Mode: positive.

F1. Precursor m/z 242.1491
Very strong [>70%]: [114.066 [C4H8N3O+]]
Strong [30-70%]: [111.080 [C7H11O+] 182.154 183.099 [C8H13N3O2+•] 207.065 210.124 [C10H16N3O2+ loss of CH4O] 242.149 [C11H20N3O3+ precursor]]
Medium [10-30%]: [97.065 [C6H9O+] 99.044 [C5H7O2+] 123.081 125.096 156.995 161.060 175.006 198.022 218.995 223.095 224.140 [C11H18N3O2+ loss of H2O]]
Call: Ion formula probably C11H20N3O3+. This scan alone may not settle the call. (p = 0.71). Retention time: 0.9 min.

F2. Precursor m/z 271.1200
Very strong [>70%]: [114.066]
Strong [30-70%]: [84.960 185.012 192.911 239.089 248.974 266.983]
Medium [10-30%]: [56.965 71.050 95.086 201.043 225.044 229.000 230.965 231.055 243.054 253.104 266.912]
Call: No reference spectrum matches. Formula: undetermined. Small ions: 95.086 C7H11+, 71.050 C4H7O+. Retention time: 0.8 min.

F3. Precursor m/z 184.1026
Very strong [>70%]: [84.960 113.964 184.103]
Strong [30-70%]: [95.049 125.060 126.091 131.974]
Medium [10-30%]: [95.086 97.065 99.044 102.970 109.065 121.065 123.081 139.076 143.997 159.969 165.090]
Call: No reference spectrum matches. Formula: undetermined. Retention time: 0.8 min.

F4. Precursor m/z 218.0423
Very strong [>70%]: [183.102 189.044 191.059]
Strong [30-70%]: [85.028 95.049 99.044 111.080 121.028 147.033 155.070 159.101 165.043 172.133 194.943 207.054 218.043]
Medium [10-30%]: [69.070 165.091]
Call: Ion formula probably C9H9NNaO4+. This ion alone may not settle the call. Much of the strong signal is not assigned to this ion. Retention time: 0.9 min.

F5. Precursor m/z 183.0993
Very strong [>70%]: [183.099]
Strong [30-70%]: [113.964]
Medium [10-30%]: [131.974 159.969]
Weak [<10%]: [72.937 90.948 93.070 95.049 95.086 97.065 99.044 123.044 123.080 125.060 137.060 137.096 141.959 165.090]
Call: Ion formula probably C6H11N6O+. This scan alone may not settle the call. Retention time: 0.8 min.

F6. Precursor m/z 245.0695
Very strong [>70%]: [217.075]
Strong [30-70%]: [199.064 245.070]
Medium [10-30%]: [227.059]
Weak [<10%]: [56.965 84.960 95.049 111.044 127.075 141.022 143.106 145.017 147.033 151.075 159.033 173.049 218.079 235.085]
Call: Likely metal adduct ion. (p = 0.85). Retention time: 0.8 min.

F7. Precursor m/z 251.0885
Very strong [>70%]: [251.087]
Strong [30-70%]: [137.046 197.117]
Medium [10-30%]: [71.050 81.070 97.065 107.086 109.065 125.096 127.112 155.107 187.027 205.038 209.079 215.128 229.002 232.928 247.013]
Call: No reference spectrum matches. Formula: undetermined. Losses from the precursor: C2H2O to 209.079. Small ions: 155.107 C9H15O2+, 137.046 C5H5N4O+, 127.112 C8H15O+, 109.065 C7H9O+, 107.086 C8H11+, 97.065 C6H9O+, 81.070 C6H9+, 71.050 C4H7O+. Retention time: 0.8 min.

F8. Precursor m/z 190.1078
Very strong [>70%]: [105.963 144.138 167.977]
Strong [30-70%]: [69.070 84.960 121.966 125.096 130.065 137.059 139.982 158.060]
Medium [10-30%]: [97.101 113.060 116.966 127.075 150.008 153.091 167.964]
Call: C8H16NO4+; most likely C8H12O4 as [M+NH4]+. No structure assigned. Much of the strong signal is not assigned to this ion. Retention time: 0.9 min.

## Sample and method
Species: Homo sapiens
MS platform: Q Exactive
Clinical group: healthy
Material: vagina
Extract: ethanol-water (9:1)
Method: C18 positive ESI, Q Exactive
Project: Amerindians UrbanizationGradient
